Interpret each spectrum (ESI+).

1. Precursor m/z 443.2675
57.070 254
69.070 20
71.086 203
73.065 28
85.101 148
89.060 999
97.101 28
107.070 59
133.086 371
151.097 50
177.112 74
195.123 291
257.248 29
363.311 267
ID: [M+H]+ of C20H42O8S; a weak lead is CCCCCCCCCCCCOCCOCCOCCOCCOS(=O)(=O)O or something close to it. Eluted at 5.2 min.
Peaks: 363.311 C20H43O5+ (loss of SO3); 195.123 C8H19O5+; 177.112 C8H17O4+; 151.097 C6H15O4+; 133.086 C6H13O3+; 107.070 C4H11O3+; 89.060 C4H9O2+; 85.101 C6H13+; 71.086 C5H11+; 57.070 C4H9+
Candidates for C20H42O8S [M+H]+, with the chance of each: 0.52 CCCCCCCCCCCCOCCOCCOCCOCCOS(=O)(=O)O; 0.48 something else

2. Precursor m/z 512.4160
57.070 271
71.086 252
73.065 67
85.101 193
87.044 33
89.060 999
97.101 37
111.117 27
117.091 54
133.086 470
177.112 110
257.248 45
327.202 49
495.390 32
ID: [M+NH4]+ of C26H54O8; a weak lead is Dodecylheptaglycol, CCCCCCCCCCCCOCCOCCOCCOCCOCCOCCOCCO or something close to it. Eluted at 5.3 min.
Peaks: 327.202 C14H31O8+; 257.248 C16H33O2+; 177.112 C8H17O4+; 133.086 C6H13O3+; 117.091 C6H13O2+; 89.060 C4H9O2+; 85.101 C6H13+; 73.065 C4H9O+; 71.086 C5H11+; 57.070 C4H9+
Candidates for C26H54O8 [M+NH4]+, with the chance of each: 0.54 Dodecylheptaglycol, CCCCCCCCCCCCOCCOCCOCCOCCOCCOCCOCCO; 0.46 something else

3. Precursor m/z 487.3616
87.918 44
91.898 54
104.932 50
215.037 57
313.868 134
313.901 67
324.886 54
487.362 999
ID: Ion formula C25H52NaO7+; adduct and structure open. This ion alone may not settle the call. Eluted at 5.6 min.

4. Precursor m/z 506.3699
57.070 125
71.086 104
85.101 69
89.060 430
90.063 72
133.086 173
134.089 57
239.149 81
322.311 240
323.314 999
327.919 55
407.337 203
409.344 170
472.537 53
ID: Fragments with one fitting formula: 133.086 C6H13O3+, 89.060 C4H9O2+, 85.101 C6H13+, 71.086 C5H11+, 57.070 C4H9+. Possible markers: 133.086 (polyethylene glycol unit), 89.060 (polyethylene glycol unit). Eluted at 5.2 min.

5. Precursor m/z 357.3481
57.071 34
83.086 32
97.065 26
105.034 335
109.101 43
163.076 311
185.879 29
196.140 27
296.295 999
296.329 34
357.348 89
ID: Ion C21H45N2O2+, likely [M+H]+ of C21H44N2O2; structure open. Eluted at 5.4 min.
Peaks: 357.348 C21H45N2O2+ (precursor); 296.295 C19H38NO+ (loss of C2H7NO); 109.101 C8H13+
Candidates for C21H44N2O2 [M+H]+, with the chance of each: 0.49 3-(hexadecanoylamino)-N,N-dimethylpropan-1-amine oxide, CCCCCCCCCCCCCCCC(=O)NCCC[N+](C)(C)[O-]; 0.51 something else

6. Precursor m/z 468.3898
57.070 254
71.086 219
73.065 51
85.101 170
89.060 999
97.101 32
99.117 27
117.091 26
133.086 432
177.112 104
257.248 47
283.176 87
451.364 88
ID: [M+NH4]+ of C24H50O7; a weak lead is Hexaethylene glycol monododecyl ether, CCCCCCCCCCCCOCCOCCOCCOCCOCCOCCO or something close to it. Likely class: Organooxygen compounds. Eluted at 5.2 min.
Peaks: 451.364 C24H51O7+ (loss of NH3); 283.176 C12H27O7+; 257.248 C16H33O2+; 85.101 C6H13+; 73.065 C4H9O+; 71.086 C5H11+; 57.070 C4H9+
Candidates for C24H50O7 [M+NH4]+, with the chance of each: 0.57 Hexaethylene glycol monododecyl ether, CCCCCCCCCCCCOCCOCCOCCOCCOCCOCCO; 0.43 something else

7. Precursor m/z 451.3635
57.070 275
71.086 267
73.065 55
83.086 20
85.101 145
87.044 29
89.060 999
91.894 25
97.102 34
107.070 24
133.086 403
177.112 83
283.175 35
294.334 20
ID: [M+H]+ of C24H50O7; a weak lead is Hexaethylene glycol monododecyl ether, CCCCCCCCCCCCOCCOCCOCCOCCOCCOCCO or something close to it. Eluted at 5.3 min.
Peaks: 85.101 C6H13+; 73.065 C4H9O+; 71.086 C5H11+; 57.070 C4H9+
Candidates for C24H50O7 [M+H]+, with the chance of each: 0.56 Hexaethylene glycol monododecyl ether, CCCCCCCCCCCCOCCOCCOCCOCCOCCOCCO; 0.44 something else

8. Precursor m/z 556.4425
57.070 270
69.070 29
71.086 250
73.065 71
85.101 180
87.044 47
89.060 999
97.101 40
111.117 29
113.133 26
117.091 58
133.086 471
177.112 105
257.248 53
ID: [M+NH4]+ of C28H58O9; probably Octaethylene glycol monododecyl ether, CCCCCCCCCCCCOCCOCCOCCOCCOCCOCCOCCOCCO or a near isomer. Eluted at 5.4 min.
Peaks: 257.248 C16H33O2+; 177.112 C8H17O4+; 133.086 C6H13O3+; 117.091 C6H13O2+; 89.060 C4H9O2+; 87.044 C4H7O2+; 85.101 C6H13+; 73.065 C4H9O+; 71.086 C5H11+; 57.070 C4H9+
Candidates for C28H58O9 [M+NH4]+, with the chance of each: 0.74 Octaethylene glycol monododecyl ether, CCCCCCCCCCCCOCCOCCOCCOCCOCCOCCOCCOCCO; 0.26 something else

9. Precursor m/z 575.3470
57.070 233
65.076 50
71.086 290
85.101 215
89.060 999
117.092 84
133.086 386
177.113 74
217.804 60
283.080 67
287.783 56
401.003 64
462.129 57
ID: [M+H]+ of C26H54O11S; probably CCCCCCCCCCCCOCCOCCOCCOCCOCCOCCOCCOS(=O)(=O)O or a near isomer. Eluted at 5.3 min.
Peaks: 177.113 C8H17O4+; 133.086 C6H13O3+; 117.092 C6H13O2+; 89.060 C4H9O2+; 85.101 C6H13+; 71.086 C5H11+; 57.070 C4H9+
Candidates for C26H54O11S [M+H]+, with the chance of each: 0.71 CCCCCCCCCCCCOCCOCCOCCOCCOCCOCCOCCOS(=O)(=O)O; 0.29 something else

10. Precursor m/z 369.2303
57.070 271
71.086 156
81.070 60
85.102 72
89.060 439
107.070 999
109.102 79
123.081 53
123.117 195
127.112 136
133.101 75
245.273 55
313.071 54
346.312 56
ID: [M+H]+ of C17H36O6S; a weak lead is 2-(2-tridecoxyethoxy)ethyl hydrogen sulfate, CCCCCCCCCCCCCOCCOCCOS(=O)(=O)O or something close to it. Likely class: Organic sulfuric acids and derivatives. Eluted at 5.5 min.
Peaks: 133.101 C10H13+; 127.112 C8H15O+; 123.117 C9H15+; 123.081 C8H11O+; 109.102 C8H13+; 107.070 C4H11O3+; 89.060 C4H9O2+; 85.102 C6H13+; 81.070 C6H9+; 71.086 C5H11+; 57.070 C4H9+
Candidates for C17H36O6S [M+H]+, with the chance of each: 0.62 2-(2-tridecoxyethoxy)ethyl hydrogen sulfate, CCCCCCCCCCCCCOCCOCCOS(=O)(=O)O; 0.38 something else

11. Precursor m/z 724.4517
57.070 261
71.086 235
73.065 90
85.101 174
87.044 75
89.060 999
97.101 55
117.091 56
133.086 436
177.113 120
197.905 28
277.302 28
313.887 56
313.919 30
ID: [M+NH4]+ of C32H66O14S; a weak lead is CCCCCCCCCCCCOCCOCCOCCOCCOCCOCCOCCOCCOCCOCCOS(=O)(=O)O or something close to it. Likely class: Organic sulfuric acids and derivatives. Eluted at 5.4 min.
Peaks: 177.113 C8H17O4+; 133.086 C6H13O3+; 117.091 C6H13O2+; 97.101 C7H13+; 89.060 C4H9O2+; 87.044 C4H7O2+; 85.101 C6H13+; 73.065 C4H9O+; 71.086 C5H11+; 57.070 C4H9+
Candidates for C32H66O14S [M+NH4]+, with the chance of each: 0.62 CCCCCCCCCCCCOCCOCCOCCOCCOCCOCCOCCOCCOCCOCCOS(=O)(=O)O; 0.38 something else

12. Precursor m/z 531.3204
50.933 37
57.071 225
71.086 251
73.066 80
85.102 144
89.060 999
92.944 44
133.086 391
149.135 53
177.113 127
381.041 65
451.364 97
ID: [M+H]+ of C24H50O10S; probably CCCCCCCCCCCCOCCOCCOCCOCCOCCOCCOS(=O)(=O)O or a near isomer. Likely class: Organic sulfuric acids and derivatives. Eluted at 5.3 min.
Peaks: 451.364 C24H51O7+ (loss of SO3); 177.113 C8H17O4+; 133.086 C6H13O3+; 89.060 C4H9O2+; 85.102 C6H13+; 73.066 C4H9O+; 71.086 C5H11+; 57.071 C4H9+
Candidates for C24H50O10S [M+H]+, with the chance of each: 0.71 CCCCCCCCCCCCOCCOCCOCCOCCOCCOCCOS(=O)(=O)O; 0.29 something else

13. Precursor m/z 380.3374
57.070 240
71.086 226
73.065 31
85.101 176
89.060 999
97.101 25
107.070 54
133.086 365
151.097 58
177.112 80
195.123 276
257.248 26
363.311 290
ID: [M+NH4]+ of C20H42O5; probably 3,6,9,12-Tetraoxatetracosan-1-ol, CCCCCCCCCCCCOCCOCCOCCOCCO or a near isomer. Eluted at 5.2 min.
Peaks: 363.311 C20H43O5+ (loss of NH3); 195.123 C8H19O5+; 151.097 C6H15O4+; 107.070 C4H11O3+; 85.101 C6H13+; 71.086 C5H11+; 57.070 C4H9+
Candidates for C20H42O5 [M+NH4]+, with the chance of each: 0.80 3,6,9,12-Tetraoxatetracosan-1-ol, CCCCCCCCCCCCOCCOCCOCCOCCO; 0.05 2-[2-[2-[2-(5-methylundecoxy)ethoxy]ethoxy]ethoxy]ethanol, CCCCCCC(C)CCCCOCCOCCOCCOCCO; 0.15 something else

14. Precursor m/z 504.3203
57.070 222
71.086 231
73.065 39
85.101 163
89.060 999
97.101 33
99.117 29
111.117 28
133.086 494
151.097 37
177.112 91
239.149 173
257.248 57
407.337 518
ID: [M+NH4]+ of C22H46O9S; probably C12-alkyl-5-ethoxy-sulfate, CCCCCCCCCCCCOCCOCCOCCOCCOCCOS(=O)(=O)O or a near isomer. Eluted at 5.2 min.
Peaks: 407.337 C22H47O6+ (loss of H3NO3S); 257.248 C16H33O2+; 239.149 C10H23O6+; 177.112 C8H17O4+; 133.086 C6H13O3+; 89.060 C4H9O2+; 85.101 C6H13+; 71.086 C5H11+; 57.070 C4H9+
Candidates for C22H46O9S [M+NH4]+, with the chance of each: 0.73 C12-alkyl-5-ethoxy-sulfate, CCCCCCCCCCCCOCCOCCOCCOCCOCCOS(=O)(=O)O; 0.27 something else

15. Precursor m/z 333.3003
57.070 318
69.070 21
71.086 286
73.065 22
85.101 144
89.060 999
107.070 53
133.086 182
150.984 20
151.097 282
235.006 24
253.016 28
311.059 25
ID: [M+H]+ of C19H40O4; a weak lead is 2-[2-(2-tridecoxyethoxy)ethoxy]ethanol, CCCCCCCCCCCCCOCCOCCOCCO or something close to it. Eluted at 5.5 min.
Peaks: 151.097 C6H15O4+; 107.070 C4H11O3+; 85.101 C6H13+; 71.086 C5H11+; 57.070 C4H9+
Candidates for C19H40O4 [M+H]+, with the chance of each: 0.64 2-[2-(2-tridecoxyethoxy)ethoxy]ethanol, CCCCCCCCCCCCCOCCOCCOCCO; 0.04 2-[2-[2-(11-methyldodecoxy)ethoxy]ethoxy]ethanol, CC(C)CCCCCCCCCCOCCOCCOCCO; 0.32 something else

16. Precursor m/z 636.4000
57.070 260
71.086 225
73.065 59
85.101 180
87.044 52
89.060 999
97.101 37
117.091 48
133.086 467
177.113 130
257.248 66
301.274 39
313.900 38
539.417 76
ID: Ion C28H62NO12S+, likely [M+NH4]+ of C28H58O12S; structure open. Eluted at 5.3 min.
Peaks: 539.417 C28H59O9+ (loss of H3NO3S); 257.248 C16H33O2+; 177.113 C8H17O4+; 133.086 C6H13O3+; 117.091 C6H13O2+; 89.060 C4H9O2+; 87.044 C4H7O2+; 85.101 C6H13+; 73.065 C4H9O+; 71.086 C5H11+; 57.070 C4H9+
Candidates for C28H58O12S [M+NH4]+, with the chance of each: 0.50 CCCCCCCCCCCCOCCOCCOCCOCCOCCOCCOCCOCCOS(=O)(=O)O; 0.50 something else

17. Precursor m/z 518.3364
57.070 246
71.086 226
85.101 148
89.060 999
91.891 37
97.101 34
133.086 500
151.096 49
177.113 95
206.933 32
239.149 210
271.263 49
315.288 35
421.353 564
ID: [M+NH4]+ of C23H48O9S; a weak lead is CCCCCCCCCCCCCOCCOCCOCCOCCOCCOS(=O)(=O)O or something close to it. Eluted at 5.6 min.
Peaks: 421.353 C23H49O6+ (loss of H3NO3S); 271.263 C17H35O2+; 239.149 C10H23O6+; 177.113 C8H17O4+; 151.096 C6H15O4+; 133.086 C6H13O3+; 89.060 C4H9O2+; 85.101 C6H13+; 71.086 C5H11+; 57.070 C4H9+
Candidates for C23H48O9S [M+NH4]+, with the chance of each: 0.69 CCCCCCCCCCCCCOCCOCCOCCOCCOCCOS(=O)(=O)O; 0.31 something else

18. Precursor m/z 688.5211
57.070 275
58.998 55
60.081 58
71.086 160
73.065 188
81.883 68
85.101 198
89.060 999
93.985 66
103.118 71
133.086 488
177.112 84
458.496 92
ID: [M+NH4]+ of C34H70O12; a weak lead is CCCCCCCCCCCCOCCOCCOCCOCCOCCOCCOCCOCCOCCOCCOCCO or something close to it. Eluted at 5.4 min.
Peaks: 177.112 C8H17O4+; 133.086 C6H13O3+; 89.060 C4H9O2+; 85.101 C6H13+; 73.065 C4H9O+; 71.086 C5H11+; 57.070 C4H9+
Candidates for C34H70O12 [M+NH4]+, with the chance of each: 0.56 CCCCCCCCCCCCOCCOCCOCCOCCOCCOCCOCCOCCOCCOCCOCCO; 0.44 something else

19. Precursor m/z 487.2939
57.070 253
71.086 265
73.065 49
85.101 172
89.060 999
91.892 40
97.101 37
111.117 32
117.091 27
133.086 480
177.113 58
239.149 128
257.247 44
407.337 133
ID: [M+H]+ of C22H46O9S; a weak lead is C12-alkyl-5-ethoxy-sulfate, CCCCCCCCCCCCOCCOCCOCCOCCOCCOS(=O)(=O)O or something close to it. Eluted at 5.2 min.
Peaks: 407.337 C22H47O6+ (loss of SO3); 257.247 C16H33O2+; 239.149 C10H23O6+; 177.113 C8H17O4+; 133.086 C6H13O3+; 89.060 C4H9O2+; 85.101 C6H13+; 73.065 C4H9O+; 71.086 C5H11+; 57.070 C4H9+
Candidates for C22H46O9S [M+H]+, with the chance of each: 0.69 C12-alkyl-5-ethoxy-sulfate, CCCCCCCCCCCCOCCOCCOCCOCCOCCOS(=O)(=O)O; 0.31 something else

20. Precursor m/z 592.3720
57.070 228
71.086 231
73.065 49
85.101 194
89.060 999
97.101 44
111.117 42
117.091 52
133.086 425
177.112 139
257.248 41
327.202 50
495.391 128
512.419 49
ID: [M+NH4]+ of C26H54O11S; a weak lead is CCCCCCCCCCCCOCCOCCOCCOCCOCCOCCOCCOS(=O)(=O)O or something close to it. Eluted at 5.3 min.
Peaks: 495.391 C26H55O8+ (loss of H3NO3S); 327.202 C14H31O8+; 257.248 C16H33O2+; 177.112 C8H17O4+; 133.086 C6H13O3+; 117.091 C6H13O2+; 111.117 C8H15+; 97.101 C7H13+; 89.060 C4H9O2+; 85.101 C6H13+; 73.065 C4H9O+; 71.086 C5H11+; 57.070 C4H9+
Candidates for C26H54O11S [M+NH4]+, with the chance of each: 0.63 CCCCCCCCCCCCOCCOCCOCCOCCOCCOCCOCCOS(=O)(=O)O; 0.37 something else

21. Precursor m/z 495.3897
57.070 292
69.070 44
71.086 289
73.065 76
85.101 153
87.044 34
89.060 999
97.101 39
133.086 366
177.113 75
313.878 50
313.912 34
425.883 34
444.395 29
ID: [M+H]+ of C26H54O8; a weak lead is Dodecylheptaglycol, CCCCCCCCCCCCOCCOCCOCCOCCOCCOCCOCCO or something close to it. Eluted at 5.3 min.
Peaks: 177.113 C8H17O4+; 133.086 C6H13O3+; 89.060 C4H9O2+; 85.101 C6H13+; 73.065 C4H9O+; 71.086 C5H11+; 69.070 C5H9+; 57.070 C4H9+
Candidates for C26H54O8 [M+H]+, with the chance of each: 0.50 Dodecylheptaglycol, CCCCCCCCCCCCOCCOCCOCCOCCOCCOCCOCCO; 0.50 something else

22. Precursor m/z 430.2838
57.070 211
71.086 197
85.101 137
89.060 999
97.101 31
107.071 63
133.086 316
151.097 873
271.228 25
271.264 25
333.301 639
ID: [M+NH4]+ of C19H40O7S; probably 2-[2-(2-tridecoxyethoxy)ethoxy]ethyl hydrogen sulfate, CCCCCCCCCCCCCOCCOCCOCCOS(=O)(=O)O or a near isomer. Eluted at 5.5 min.
Peaks: 333.301 C19H41O4+ (loss of H3NO3S); 151.097 C6H15O4+; 133.086 C6H13O3+; 107.071 C4H11O3+; 89.060 C4H9O2+; 85.101 C6H13+; 71.086 C5H11+; 57.070 C4H9+
Candidates for C19H40O7S [M+NH4]+, with the chance of each: 0.72 2-[2-(2-tridecoxyethoxy)ethoxy]ethyl hydrogen sulfate, CCCCCCCCCCCCCOCCOCCOCCOS(=O)(=O)O; 0.28 something else

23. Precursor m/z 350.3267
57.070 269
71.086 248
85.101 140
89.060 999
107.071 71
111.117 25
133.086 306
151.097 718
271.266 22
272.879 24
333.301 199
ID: [M+NH4]+ of C19H40O4; a weak lead is 2-[2-(2-tridecoxyethoxy)ethoxy]ethanol, CCCCCCCCCCCCCOCCOCCOCCO or something close to it. Eluted at 5.5 min.
Peaks: 333.301 C19H41O4+ (loss of NH3); 151.097 C6H15O4+; 107.071 C4H11O3+; 85.101 C6H13+; 71.086 C5H11+; 57.070 C4H9+
Candidates for C19H40O4 [M+NH4]+, with the chance of each: 0.58 2-[2-(2-tridecoxyethoxy)ethoxy]ethanol, CCCCCCCCCCCCCOCCOCCOCCO; 0.07 2-[2-[2-(11-methyldodecoxy)ethoxy]ethoxy]ethanol, CC(C)CCCCCCCCCCOCCOCCOCCO; 0.35 something else

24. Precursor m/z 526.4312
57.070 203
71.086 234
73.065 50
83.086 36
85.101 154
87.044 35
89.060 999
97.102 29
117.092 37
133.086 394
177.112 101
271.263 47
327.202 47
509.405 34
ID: [M+NH4]+ of C27H56O8; a weak lead is CCCCCCCCCCCCCOCCOCCOCCOCCOCCOCCOCCO or something close to it. Likely class: Organooxygen compounds. Eluted at 5.7 min.
Peaks: 327.202 C14H31O8+; 271.263 C17H35O2+; 85.101 C6H13+; 73.065 C4H9O+; 71.086 C5H11+; 57.070 C4H9+
Candidates for C27H56O8 [M+NH4]+, with the chance of each: 0.69 CCCCCCCCCCCCCOCCOCCOCCOCCOCCOCCOCCO; 0.04 CC(C)CCCCCCCCCCOCCOCCOCCOCCOCCOCCOCCO; 0.27 something else

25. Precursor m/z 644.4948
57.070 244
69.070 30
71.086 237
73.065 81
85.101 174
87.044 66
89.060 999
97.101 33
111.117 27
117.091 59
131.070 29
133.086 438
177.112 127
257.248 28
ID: [M+NH4]+ of C32H66O11; a weak lead is CCCCCCCCCCCCOCCOCCOCCOCCOCCOCCOCCOCCOCCOCCO or something close to it. Eluted at 5.4 min.
Peaks: 177.112 C8H17O4+; 133.086 C6H13O3+; 117.091 C6H13O2+; 89.060 C4H9O2+; 87.044 C4H7O2+; 85.101 C6H13+; 73.065 C4H9O+; 71.086 C5H11+; 57.070 C4H9+
Candidates for C32H66O11 [M+NH4]+, with the chance of each: 0.54 CCCCCCCCCCCCOCCOCCOCCOCCOCCOCCOCCOCCOCCOCCO; 0.46 something else

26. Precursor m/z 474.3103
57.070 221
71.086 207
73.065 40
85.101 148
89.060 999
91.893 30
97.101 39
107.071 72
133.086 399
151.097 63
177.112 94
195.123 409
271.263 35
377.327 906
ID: [M+NH4]+ of C21H44O8S; a weak lead is CCCCCCCCCCCCCOCCOCCOCCOCCOS(=O)(=O)O or something close to it. Eluted at 5.6 min.
Peaks: 377.327 C21H45O5+ (loss of H3NO3S); 195.123 C8H19O5+; 177.112 C8H17O4+; 151.097 C6H15O4+; 133.086 C6H13O3+; 107.071 C4H11O3+; 89.060 C4H9O2+; 85.101 C6H13+; 71.086 C5H11+; 57.070 C4H9+
Candidates for C21H44O8S [M+NH4]+, with the chance of each: 0.62 CCCCCCCCCCCCCOCCOCCOCCOCCOS(=O)(=O)O; 0.38 something else

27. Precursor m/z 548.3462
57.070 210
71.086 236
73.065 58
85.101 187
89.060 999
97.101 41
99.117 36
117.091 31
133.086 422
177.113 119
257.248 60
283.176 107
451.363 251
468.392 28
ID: [M+NH4]+ of C24H50O10S; a weak lead is CCCCCCCCCCCCOCCOCCOCCOCCOCCOCCOS(=O)(=O)O or something close to it. Eluted at 5.2 min.
Peaks: 451.363 C24H51O7+ (loss of H3NO3S); 283.176 C12H27O7+; 257.248 C16H33O2+; 177.113 C8H17O4+; 133.086 C6H13O3+; 97.101 C7H13+; 89.060 C4H9O2+; 85.101 C6H13+; 73.065 C4H9O+; 71.086 C5H11+; 57.070 C4H9+
Candidates for C24H50O10S [M+NH4]+, with the chance of each: 0.58 CCCCCCCCCCCCOCCOCCOCCOCCOCCOCCOS(=O)(=O)O; 0.42 something else

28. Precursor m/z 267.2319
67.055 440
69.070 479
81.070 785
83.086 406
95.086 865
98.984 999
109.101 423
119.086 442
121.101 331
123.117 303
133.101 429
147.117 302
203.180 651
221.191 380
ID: Ion C17H31O2+, likely [M+H]+ of C17H30O2; structure open. Eluted at 5.2 min.
Peaks: 221.191 C15H25O+ (loss of C2H6O); 203.180 C15H23+ (loss of C2H8O2); 133.101 C10H13+; 123.117 C9H15+; 121.101 C9H13+; 119.086 C9H11+; 109.101 C8H13+; 95.086 C7H11+; 83.086 C6H11+; 81.070 C6H9+; 69.070 C5H9+; 67.055 C5H7+

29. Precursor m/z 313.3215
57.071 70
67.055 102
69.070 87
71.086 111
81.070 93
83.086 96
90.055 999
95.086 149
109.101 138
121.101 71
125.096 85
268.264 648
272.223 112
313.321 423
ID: Ion formula C19H41N2O+; adduct and structure open. A better scan would help confirm this. Eluted at 5.2 min.
Peaks: 313.321 C19H41N2O+ (precursor); 268.264 C17H34NO+ (loss of C2H7N); 125.096 C8H13O+; 121.101 C9H13+; 109.101 C8H13+; 95.086 C7H11+; 83.086 C6H11+; 81.070 C6H9+; 71.086 C5H11+; 69.070 C5H9+; 67.055 C5H7+; 57.071 C4H9+

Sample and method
Organism or sample type: Homo sapiens
Acquired on: Q Exactive
This injection: material: skin swab
Title: Pharm vs Control Skin study
